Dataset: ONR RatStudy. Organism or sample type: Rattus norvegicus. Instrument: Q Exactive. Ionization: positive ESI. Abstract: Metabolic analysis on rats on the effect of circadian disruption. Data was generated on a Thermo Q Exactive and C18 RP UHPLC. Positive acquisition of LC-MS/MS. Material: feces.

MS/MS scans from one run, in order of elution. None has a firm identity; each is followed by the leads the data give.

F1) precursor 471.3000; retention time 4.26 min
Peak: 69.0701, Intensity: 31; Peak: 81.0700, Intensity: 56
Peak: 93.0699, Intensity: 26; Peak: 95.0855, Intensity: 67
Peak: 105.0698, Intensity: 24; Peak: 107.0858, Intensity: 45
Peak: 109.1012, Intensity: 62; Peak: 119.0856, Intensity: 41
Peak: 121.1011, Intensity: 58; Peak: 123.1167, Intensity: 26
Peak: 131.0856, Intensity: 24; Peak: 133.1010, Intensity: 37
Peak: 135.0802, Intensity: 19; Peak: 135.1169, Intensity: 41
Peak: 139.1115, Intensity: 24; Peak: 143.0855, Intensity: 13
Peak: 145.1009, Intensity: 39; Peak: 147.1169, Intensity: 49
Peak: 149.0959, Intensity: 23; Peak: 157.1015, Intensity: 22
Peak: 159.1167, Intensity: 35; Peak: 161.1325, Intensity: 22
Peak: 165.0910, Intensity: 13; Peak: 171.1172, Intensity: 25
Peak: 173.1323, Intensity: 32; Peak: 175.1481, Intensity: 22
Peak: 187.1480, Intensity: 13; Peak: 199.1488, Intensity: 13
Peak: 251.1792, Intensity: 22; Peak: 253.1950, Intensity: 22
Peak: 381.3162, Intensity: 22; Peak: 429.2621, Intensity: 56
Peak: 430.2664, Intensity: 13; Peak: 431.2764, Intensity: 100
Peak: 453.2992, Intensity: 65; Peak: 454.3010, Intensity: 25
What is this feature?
Small ions: 173.1323 C13H17+, 171.1172 C13H15+, 161.1325 C12H17+, 159.1167 C12H15+, 157.1015 C12H13+, 147.1169 C11H15+, 145.1009 C11H13+, 143.0855 C11H11+, 135.1169 C10H15+, 133.1010 C10H13+, 131.0856 C10H11+, 123.1167 C9H15+, 121.1011 C9H13+, 119.0856 C9H11+, 109.1012 C8H13+, 107.0858 C8H11+, 105.0698 C8H9+, 95.0855 C7H11+, 93.0699 C7H9+, 81.0700 C6H9+, 69.0701 C5H9+.

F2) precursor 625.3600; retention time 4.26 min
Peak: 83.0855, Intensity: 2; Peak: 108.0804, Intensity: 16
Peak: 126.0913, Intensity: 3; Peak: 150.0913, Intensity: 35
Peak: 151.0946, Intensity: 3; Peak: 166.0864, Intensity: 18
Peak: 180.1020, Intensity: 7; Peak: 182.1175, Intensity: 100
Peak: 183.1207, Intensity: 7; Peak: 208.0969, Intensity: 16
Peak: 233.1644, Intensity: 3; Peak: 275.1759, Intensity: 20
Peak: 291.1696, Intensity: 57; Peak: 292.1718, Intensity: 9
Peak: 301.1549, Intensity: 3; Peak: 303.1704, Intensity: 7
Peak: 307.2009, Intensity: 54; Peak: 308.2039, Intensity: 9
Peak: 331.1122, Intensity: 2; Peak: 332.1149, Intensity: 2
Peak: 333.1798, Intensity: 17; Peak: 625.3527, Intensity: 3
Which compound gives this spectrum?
Tentative composition C34H49N4O7+.
Assigned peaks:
  625.3527 = precursor
  333.1798 = C18H25N2O4+
  307.2009 = C17H27N2O3+
  303.1704 = C17H23N2O3+
  291.1696 = C16H23N2O3+
  275.1759 = C16H23N2O2+
  208.0969 = C11H14NO3+
  182.1175 = C10H16NO2+
  180.1020 = C10H14NO2+
  166.0864 = C9H12NO2+
  150.0913 = C9H12NO+
  108.0804 = C7H10N+

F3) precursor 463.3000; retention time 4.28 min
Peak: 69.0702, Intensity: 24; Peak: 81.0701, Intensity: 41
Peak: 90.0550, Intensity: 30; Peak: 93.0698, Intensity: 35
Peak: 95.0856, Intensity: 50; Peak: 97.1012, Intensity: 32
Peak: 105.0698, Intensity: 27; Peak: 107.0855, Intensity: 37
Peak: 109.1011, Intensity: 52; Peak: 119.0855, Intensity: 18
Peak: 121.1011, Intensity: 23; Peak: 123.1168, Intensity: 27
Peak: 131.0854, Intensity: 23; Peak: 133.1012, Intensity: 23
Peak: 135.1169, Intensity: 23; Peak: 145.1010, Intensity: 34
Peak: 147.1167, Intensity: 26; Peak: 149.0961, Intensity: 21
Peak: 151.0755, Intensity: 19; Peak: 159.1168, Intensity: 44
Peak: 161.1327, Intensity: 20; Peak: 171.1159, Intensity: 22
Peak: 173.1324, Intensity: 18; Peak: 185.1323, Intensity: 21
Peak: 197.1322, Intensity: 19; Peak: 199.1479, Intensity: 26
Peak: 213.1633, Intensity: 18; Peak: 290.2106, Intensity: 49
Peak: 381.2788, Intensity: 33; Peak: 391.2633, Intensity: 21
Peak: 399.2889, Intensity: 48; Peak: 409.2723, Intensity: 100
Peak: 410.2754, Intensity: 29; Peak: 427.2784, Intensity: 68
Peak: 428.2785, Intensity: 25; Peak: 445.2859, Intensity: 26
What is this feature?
Neutral losses: 2 H2O to 427.2784. Small ions: 173.1324 C13H17+, 161.1327 C12H17+, 159.1168 C12H15+, 147.1167 C11H15+, 145.1010 C11H13+, 135.1169 C10H15+, 133.1012 C10H13+, 131.0854 C10H11+, 123.1168 C9H15+, 121.1011 C9H13+, 119.0855 C9H11+, 109.1011 C8H13+, 107.0855 C8H11+, 105.0698 C8H9+, 97.1012 C7H13+, 95.0856 C7H11+, 93.0698 C7H9+, 90.0550 C3H8NO2+, 81.0701 C6H9+, 69.0702 C5H9+. Formula candidates: C22H43N2O8+ (86% of fragment height).

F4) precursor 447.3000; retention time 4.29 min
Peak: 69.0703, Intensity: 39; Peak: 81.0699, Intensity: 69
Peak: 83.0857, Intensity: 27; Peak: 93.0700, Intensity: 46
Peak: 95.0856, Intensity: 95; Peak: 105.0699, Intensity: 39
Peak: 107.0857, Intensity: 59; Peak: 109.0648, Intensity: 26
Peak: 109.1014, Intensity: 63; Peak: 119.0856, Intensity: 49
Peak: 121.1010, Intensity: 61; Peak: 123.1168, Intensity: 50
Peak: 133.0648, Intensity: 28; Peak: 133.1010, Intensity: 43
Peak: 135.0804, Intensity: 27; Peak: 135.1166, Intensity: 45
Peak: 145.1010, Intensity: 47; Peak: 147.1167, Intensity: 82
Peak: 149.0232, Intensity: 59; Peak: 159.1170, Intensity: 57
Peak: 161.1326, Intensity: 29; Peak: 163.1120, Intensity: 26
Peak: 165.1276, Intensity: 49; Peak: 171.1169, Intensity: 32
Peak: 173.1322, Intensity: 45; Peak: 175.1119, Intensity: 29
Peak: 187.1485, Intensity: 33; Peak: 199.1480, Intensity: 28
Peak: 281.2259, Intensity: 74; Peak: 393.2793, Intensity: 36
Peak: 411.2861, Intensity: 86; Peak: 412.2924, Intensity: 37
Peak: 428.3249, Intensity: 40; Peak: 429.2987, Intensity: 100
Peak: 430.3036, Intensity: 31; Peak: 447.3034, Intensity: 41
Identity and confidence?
Small ions: 173.1322 C13H17+, 171.1169 C13H15+, 161.1326 C12H17+, 159.1170 C12H15+, 147.1167 C11H15+, 145.1010 C11H13+, 135.1166 C10H15+, 133.1010 C10H13+, 123.1168 C9H15+, 121.1010 C9H13+, 119.0856 C9H11+, 109.1014 C8H13+, 107.0857 C8H11+, 105.0699 C8H9+, 95.0856 C7H11+, 93.0700 C7H9+, 83.0857 C6H11+, 81.0699 C6H9+, 69.0703 C5H9+.

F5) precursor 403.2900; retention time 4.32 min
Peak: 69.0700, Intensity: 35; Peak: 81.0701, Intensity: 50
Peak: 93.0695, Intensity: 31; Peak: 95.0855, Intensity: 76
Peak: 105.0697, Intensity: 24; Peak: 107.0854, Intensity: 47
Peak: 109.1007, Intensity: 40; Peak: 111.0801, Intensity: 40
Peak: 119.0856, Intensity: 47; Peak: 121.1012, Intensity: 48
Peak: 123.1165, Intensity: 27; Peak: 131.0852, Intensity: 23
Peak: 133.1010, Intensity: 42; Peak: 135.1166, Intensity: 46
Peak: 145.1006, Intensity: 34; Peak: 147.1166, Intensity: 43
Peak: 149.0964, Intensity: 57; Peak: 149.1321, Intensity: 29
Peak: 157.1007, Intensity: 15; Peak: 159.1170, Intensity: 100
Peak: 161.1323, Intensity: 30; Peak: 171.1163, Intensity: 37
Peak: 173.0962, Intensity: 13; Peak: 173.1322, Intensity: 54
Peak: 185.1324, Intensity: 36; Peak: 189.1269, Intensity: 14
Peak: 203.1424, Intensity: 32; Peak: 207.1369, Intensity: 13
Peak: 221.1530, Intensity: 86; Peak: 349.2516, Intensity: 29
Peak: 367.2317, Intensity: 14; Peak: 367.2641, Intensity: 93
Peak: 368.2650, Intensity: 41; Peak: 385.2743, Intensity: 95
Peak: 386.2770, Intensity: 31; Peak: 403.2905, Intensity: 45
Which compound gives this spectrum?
Small ions: 173.1322 C13H17+, 171.1163 C13H15+, 161.1323 C12H17+, 159.1170 C12H15+, 157.1007 C12H13+, 149.1321 C11H17+, 147.1166 C11H15+, 145.1006 C11H13+, 135.1166 C10H15+, 133.1010 C10H13+, 131.0852 C10H11+, 123.1165 C9H15+, 121.1012 C9H13+, 119.0856 C9H11+, 109.1007 C8H13+, 107.0854 C8H11+, 105.0697 C8H9+, 95.0855 C7H11+, 93.0695 C7H9+, 81.0701 C6H9+, 69.0700 C5H9+.

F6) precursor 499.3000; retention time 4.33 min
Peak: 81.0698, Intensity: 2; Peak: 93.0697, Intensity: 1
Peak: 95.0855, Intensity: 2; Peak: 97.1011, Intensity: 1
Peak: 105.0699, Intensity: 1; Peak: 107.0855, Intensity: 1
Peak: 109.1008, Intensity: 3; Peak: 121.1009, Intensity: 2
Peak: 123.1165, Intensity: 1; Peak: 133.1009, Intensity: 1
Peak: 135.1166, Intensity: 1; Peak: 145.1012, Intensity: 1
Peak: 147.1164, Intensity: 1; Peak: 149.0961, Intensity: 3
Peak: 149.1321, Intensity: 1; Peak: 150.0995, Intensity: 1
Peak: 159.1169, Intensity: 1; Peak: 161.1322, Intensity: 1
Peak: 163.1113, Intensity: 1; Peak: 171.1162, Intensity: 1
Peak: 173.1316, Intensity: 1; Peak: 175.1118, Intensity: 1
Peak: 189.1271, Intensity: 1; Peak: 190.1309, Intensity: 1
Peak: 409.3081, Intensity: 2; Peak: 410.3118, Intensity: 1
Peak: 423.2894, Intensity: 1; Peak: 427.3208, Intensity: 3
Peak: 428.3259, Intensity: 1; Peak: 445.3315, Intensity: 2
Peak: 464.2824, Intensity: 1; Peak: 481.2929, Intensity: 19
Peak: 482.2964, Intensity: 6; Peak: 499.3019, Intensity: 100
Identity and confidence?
C28H44NaO6+; most likely C28H44O6 as [M+Na]+. No structure assigned.
Assigned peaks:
  499.3019 = precursor
  481.2929 = C28H42NaO5+ loss of H2O
  189.1271 = C13H17O+
  149.0961 = C10H13O+
  147.1164 = C11H15+
  123.1165 = C9H15+
  121.1009 = C9H13+
  109.1008 = C8H13+
  107.0855 = C8H11+
  95.0855 = C7H11+
  93.0697 = C7H9+
  81.0698 = C6H9+

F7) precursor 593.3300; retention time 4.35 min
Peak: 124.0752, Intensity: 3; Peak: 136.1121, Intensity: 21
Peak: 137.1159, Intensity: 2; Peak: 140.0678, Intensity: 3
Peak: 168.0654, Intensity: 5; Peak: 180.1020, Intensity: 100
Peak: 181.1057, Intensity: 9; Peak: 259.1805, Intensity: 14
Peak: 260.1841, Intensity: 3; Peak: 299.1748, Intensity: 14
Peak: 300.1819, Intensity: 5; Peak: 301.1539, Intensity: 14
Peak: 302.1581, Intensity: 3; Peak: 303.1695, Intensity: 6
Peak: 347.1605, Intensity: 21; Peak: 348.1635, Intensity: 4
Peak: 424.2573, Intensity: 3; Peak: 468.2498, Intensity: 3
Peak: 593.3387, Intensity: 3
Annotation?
Tentatively Urobilinogen, CCC1=C(C)C(Cc2[nH]c(Cc3[nH]c(CC4NC(=O)C(C)=C4CC)c(C)c3CCC(=O)O)c(CCC(=O)O)c2C)NC1=O (C33H44N4O6, [M+H]+). Likely class: Tetrapyrroles and derivatives.
Ranked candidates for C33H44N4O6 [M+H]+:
  Urobilinogen, CCC1=C(C)C(Cc2[nH]c(Cc3[nH]c(CC4NC(=O)C(C)=C4CC)c(C)c3CCC(=O)O)c(CCC(=O)O)c2C)NC1=O: 0.61
  CCC1=C(C)C(Cc2[nH]c(Cc3[nH]c(CC4NC(=O)C(CC)=C4C)c(C)c3CCC(=O)O)c(CCC(=O)O)c2C)NC1=O: 0.08
  other: 0.31
Assigned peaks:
  593.3387 = precursor
  347.1605 = C18H23N2O5+
  303.1695 = C17H23N2O3+
  301.1539 = C17H21N2O3+
  300.1819 = C15H26NO5+
  299.1748 = C18H23N2O2+
  259.1805 = C16H23N2O+
  180.1020 = C10H14NO2+
  168.0654 = C8H10NO3+
  136.1121 = C9H14N+

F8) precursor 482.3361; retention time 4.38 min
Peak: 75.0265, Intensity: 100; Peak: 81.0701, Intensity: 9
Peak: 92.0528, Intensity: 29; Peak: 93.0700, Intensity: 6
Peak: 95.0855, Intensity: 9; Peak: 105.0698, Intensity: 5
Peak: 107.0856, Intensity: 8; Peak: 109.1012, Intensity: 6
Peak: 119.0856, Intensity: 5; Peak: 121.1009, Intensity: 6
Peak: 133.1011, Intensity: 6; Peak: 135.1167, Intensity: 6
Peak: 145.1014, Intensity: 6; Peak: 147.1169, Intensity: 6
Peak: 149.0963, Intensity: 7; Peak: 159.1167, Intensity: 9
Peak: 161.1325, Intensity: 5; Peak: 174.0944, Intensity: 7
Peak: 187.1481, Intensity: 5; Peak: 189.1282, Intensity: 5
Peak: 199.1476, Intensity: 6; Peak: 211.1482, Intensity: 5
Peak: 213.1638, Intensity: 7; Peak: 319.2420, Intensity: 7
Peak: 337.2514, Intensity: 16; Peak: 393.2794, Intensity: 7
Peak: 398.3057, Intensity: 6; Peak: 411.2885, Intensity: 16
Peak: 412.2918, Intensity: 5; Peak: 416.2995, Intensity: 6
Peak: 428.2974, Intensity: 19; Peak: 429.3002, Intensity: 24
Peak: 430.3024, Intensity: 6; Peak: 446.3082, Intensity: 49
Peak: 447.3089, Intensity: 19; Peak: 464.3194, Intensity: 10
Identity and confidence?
Small ions: 161.1325 C12H17+, 159.1167 C12H15+, 147.1169 C11H15+, 145.1014 C11H13+, 135.1167 C10H15+, 133.1011 C10H13+, 121.1009 C9H13+, 109.1012 C8H13+, 107.0856 C8H11+, 95.0855 C7H11+, 93.0700 C7H9+, 81.0701 C6H9+.

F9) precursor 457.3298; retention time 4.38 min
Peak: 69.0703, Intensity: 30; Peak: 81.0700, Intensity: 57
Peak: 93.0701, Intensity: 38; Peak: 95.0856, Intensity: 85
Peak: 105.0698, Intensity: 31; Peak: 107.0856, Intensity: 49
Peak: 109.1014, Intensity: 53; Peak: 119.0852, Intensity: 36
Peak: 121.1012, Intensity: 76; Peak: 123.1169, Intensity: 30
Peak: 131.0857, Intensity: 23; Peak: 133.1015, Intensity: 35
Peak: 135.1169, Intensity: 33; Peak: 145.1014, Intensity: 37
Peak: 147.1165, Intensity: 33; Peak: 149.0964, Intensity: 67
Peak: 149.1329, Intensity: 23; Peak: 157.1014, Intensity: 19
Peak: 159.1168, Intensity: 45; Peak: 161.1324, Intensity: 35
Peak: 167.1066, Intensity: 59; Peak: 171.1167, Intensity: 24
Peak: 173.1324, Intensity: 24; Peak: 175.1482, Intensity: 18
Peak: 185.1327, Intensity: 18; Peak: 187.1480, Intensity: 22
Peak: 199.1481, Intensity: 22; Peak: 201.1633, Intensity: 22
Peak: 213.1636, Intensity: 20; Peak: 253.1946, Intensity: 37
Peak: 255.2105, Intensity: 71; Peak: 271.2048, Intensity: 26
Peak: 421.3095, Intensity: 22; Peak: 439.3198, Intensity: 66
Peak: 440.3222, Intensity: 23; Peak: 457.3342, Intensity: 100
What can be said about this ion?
Tentative composition C29H45O4+. Another ion of the same compound would help confirm this.
Assigned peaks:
  457.3342 = precursor
  439.3198 = C29H43O3+ loss of H2O
  421.3095 = C29H41O2+ loss of 2 H2O
  271.2048 = C19H27O+
  255.2105 = C19H27+
  253.1946 = C19H25+
  213.1636 = C16H21+
  201.1633 = C15H21+
  199.1481 = C15H19+
  187.1480 = C14H19+
  185.1327 = C14H17+
  175.1482 = C13H19+
  173.1324 = C13H17+
  171.1167 = C13H15+
  167.1066 = C10H15O2+
  161.1324 = C12H17+
  159.1168 = C12H15+
  157.1014 = C12H13+
  149.1329 = C11H17+
  149.0964 = C10H13O+
  147.1165 = C11H15+
  145.1014 = C11H13+
  135.1169 = C10H15+
  133.1015 = C10H13+
  131.0857 = C10H11+
  123.1169 = C9H15+
  121.1012 = C9H13+
  119.0852 = C9H11+
  109.1014 = C8H13+
  107.0856 = C8H11+
  105.0698 = C8H9+
  95.0856 = C7H11+
  93.0701 = C7H9+
  81.0700 = C6H9+
  69.0703 = C5H9+

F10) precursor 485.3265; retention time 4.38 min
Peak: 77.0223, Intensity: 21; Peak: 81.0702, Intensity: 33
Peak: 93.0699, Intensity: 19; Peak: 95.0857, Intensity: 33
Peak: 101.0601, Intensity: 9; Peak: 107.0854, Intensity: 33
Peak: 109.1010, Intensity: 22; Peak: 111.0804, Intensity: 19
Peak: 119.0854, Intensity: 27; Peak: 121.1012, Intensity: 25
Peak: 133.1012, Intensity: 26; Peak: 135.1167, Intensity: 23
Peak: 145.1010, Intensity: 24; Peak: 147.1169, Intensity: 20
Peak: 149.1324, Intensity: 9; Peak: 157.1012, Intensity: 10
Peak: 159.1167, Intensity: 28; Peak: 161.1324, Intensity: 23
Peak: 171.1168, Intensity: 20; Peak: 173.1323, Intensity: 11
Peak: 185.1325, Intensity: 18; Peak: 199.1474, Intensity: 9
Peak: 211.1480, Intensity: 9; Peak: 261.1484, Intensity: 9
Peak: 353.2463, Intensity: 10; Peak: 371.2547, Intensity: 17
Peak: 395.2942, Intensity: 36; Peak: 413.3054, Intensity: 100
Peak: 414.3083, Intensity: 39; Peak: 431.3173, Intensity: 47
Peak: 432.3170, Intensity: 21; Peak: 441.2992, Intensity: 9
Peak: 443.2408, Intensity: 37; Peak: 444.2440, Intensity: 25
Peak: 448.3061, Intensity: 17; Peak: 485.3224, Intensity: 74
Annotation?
Tentative composition C30H45O5+.
Assigned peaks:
  485.3224 = precursor
  441.2992 = C28H41O4+ loss of C2H4O
  431.3173 = C27H43O4+ loss of C3H2O
  413.3054 = C27H41O3+ loss of C3H4O2
  395.2942 = C27H39O2+ loss of C3H6O3
  353.2463 = C24H33O2+
  261.1484 = C16H21O3+
  211.1480 = C16H19+
  199.1474 = C15H19+
  185.1325 = C14H17+
  173.1323 = C13H17+
  171.1168 = C13H15+
  161.1324 = C12H17+
  159.1167 = C12H15+
  157.1012 = C12H13+
  149.1324 = C11H17+
  147.1169 = C11H15+
  145.1010 = C11H13+
  135.1167 = C10H15+
  133.1012 = C10H13+
  121.1012 = C9H13+
  119.0854 = C9H11+
  111.0804 = C7H11O+
  109.1010 = C8H13+
  107.0854 = C8H11+
  101.0601 = C5H9O2+
  95.0857 = C7H11+
  93.0699 = C7H9+
  81.0702 = C6H9+
  77.0223 = C2H5O3+

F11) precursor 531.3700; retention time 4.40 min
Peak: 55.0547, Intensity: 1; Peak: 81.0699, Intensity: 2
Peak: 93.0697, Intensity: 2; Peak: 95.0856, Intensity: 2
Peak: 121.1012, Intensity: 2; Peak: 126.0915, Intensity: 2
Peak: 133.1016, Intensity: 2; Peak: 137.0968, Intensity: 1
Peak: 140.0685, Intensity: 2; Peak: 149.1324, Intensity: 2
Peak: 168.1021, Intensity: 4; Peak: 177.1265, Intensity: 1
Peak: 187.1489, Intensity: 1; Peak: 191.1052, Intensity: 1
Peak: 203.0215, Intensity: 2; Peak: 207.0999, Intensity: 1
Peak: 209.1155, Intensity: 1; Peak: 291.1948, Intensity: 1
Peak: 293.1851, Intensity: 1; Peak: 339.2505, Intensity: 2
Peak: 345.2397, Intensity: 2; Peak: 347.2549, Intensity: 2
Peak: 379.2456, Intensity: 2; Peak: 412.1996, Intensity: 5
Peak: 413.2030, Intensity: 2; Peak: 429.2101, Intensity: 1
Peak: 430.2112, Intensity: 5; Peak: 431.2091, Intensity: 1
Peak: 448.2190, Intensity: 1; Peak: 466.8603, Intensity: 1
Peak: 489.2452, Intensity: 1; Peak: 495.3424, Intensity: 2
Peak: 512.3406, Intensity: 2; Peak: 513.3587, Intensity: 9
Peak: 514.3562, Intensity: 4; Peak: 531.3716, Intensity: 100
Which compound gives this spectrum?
Neutral losses: H2O to 513.3587. Small ions: 149.1324 C11H17+, 137.0968 C9H13O+, 133.1016 C10H13+, 121.1012 C9H13+, 95.0856 C7H11+, 93.0697 C7H9+, 81.0699 C6H9+, 55.0547 C4H7+.

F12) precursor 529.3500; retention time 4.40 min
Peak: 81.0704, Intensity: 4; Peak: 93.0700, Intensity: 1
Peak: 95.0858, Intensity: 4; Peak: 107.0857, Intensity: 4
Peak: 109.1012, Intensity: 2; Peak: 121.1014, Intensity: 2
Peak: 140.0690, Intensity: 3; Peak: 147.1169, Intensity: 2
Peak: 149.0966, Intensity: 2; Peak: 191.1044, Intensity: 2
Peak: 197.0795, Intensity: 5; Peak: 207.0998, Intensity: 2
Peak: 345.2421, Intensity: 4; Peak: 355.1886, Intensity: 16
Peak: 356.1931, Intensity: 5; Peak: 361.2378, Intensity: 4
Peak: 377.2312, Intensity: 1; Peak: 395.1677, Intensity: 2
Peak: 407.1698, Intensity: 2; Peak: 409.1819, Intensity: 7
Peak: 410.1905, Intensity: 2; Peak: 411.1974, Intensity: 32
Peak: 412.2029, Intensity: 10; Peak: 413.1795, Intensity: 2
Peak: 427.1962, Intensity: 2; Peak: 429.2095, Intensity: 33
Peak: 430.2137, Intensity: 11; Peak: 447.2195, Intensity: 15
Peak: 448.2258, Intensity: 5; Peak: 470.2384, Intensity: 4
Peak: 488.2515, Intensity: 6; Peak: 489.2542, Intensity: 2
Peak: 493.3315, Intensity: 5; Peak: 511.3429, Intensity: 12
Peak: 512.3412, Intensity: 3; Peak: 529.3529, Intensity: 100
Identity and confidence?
C30H50NaO6+; most likely C30H50O6 as [M+Na]+. No structure assigned.

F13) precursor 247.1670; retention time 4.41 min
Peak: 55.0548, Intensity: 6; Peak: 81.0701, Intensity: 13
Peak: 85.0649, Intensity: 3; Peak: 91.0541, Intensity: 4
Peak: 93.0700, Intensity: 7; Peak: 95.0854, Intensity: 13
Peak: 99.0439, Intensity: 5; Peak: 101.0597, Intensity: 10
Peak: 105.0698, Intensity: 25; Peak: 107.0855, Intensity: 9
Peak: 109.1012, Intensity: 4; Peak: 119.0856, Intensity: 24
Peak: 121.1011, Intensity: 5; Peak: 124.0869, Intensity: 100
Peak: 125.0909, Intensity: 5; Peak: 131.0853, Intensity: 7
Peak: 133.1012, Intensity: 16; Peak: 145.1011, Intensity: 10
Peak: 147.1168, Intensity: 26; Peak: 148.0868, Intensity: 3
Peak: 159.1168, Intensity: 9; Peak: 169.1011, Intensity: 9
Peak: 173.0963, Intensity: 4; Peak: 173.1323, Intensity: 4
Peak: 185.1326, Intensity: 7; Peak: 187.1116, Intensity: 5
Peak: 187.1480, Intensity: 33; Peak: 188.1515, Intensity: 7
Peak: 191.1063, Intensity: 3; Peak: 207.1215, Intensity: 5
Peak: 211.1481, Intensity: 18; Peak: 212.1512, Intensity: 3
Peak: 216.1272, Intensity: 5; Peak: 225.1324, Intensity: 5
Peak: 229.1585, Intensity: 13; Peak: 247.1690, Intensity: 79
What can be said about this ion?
Possibly a dimer of the ion at 124.0869. Small ions: 131.0853 C10H11+, 107.0855 C8H11+, 95.0854 C7H11+, 93.0700 C7H9+, 81.0701 C6H9+, 55.0548 C4H7+. Formula candidates: C14H24NaO2+ (83% of fragment height).

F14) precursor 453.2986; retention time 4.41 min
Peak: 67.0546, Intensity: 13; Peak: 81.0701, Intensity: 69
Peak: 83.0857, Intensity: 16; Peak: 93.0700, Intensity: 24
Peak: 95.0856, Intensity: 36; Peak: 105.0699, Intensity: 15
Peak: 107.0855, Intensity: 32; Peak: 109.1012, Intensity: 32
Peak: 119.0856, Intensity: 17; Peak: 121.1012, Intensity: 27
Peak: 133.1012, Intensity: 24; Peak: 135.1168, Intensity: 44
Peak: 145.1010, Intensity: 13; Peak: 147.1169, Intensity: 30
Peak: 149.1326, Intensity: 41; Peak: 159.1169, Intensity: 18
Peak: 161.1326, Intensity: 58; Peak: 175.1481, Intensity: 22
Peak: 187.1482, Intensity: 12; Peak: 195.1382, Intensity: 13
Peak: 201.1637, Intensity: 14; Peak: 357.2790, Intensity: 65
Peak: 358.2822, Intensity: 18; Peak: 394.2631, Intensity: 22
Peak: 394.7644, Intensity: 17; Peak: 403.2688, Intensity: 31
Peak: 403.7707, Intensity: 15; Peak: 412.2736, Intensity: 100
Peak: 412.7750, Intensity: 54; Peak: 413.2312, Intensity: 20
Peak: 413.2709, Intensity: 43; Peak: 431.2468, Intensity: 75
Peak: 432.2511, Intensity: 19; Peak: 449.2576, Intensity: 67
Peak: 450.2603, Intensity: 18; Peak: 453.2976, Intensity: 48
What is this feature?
Ion formula C27H42NaO4+; adduct and structure open. Another ion of the same compound would help confirm this.
Assigned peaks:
  453.2976 = precursor
  357.2790 = C24H37O2+ loss of C3H5NaO2
  201.1637 = C15H21+
  195.1382 = C12H19O2+
  187.1482 = C14H19+
  175.1481 = C13H19+
  161.1326 = C12H17+
  159.1169 = C12H15+
  149.1326 = C11H17+
  147.1169 = C11H15+
  145.1010 = C11H13+
  135.1168 = C10H15+
  133.1012 = C10H13+
  121.1012 = C9H13+
  119.0856 = C9H11+
  109.1012 = C8H13+
  107.0855 = C8H11+
  105.0699 = C8H9+
  95.0856 = C7H11+
  93.0700 = C7H9+
  83.0857 = C6H11+
  81.0701 = C6H9+
  67.0546 = C5H7+

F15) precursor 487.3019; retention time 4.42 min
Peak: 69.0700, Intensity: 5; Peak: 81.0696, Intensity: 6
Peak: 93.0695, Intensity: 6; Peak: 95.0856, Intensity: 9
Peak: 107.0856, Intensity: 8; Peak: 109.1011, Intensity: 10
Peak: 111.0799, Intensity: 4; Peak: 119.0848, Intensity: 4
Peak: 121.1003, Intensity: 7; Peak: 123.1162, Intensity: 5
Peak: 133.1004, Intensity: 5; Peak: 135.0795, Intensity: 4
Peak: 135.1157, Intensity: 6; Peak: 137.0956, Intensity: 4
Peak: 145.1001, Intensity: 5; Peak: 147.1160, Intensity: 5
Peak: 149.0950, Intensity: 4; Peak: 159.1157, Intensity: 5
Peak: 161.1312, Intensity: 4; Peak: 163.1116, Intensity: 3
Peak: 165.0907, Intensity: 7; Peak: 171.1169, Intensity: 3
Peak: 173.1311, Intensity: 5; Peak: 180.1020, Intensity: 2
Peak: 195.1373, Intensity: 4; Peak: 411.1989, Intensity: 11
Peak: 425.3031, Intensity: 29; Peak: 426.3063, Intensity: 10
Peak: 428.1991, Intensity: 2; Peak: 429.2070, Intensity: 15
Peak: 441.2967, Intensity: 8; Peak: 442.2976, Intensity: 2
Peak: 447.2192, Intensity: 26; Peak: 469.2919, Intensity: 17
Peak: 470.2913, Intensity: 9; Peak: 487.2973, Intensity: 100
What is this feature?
Neutral losses: H2O to 469.2919, CH2O2 to 441.2967. Small ions: 171.1169 C13H15+, 123.1162 C9H15+, 109.1011 C8H13+, 107.0856 C8H11+, 95.0856 C7H11+, 93.0695 C7H9+, 81.0696 C6H9+, 69.0700 C5H9+.

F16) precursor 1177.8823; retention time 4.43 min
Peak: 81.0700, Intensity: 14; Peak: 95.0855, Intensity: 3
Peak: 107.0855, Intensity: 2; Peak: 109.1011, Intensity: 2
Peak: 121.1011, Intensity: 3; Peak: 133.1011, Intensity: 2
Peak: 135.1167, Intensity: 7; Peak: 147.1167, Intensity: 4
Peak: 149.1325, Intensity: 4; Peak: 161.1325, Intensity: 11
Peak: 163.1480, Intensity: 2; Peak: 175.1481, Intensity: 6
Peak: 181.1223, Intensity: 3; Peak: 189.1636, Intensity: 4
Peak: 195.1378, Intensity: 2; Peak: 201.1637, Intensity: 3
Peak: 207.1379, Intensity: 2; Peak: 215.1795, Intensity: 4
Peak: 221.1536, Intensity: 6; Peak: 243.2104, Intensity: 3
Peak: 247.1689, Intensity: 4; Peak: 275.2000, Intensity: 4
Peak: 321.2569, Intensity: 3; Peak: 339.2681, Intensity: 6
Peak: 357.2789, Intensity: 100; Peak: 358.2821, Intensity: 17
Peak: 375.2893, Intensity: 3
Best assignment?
Small ions: 161.1325 C12H17+, 135.1167 C10H15+, 81.0700 C6H9+.
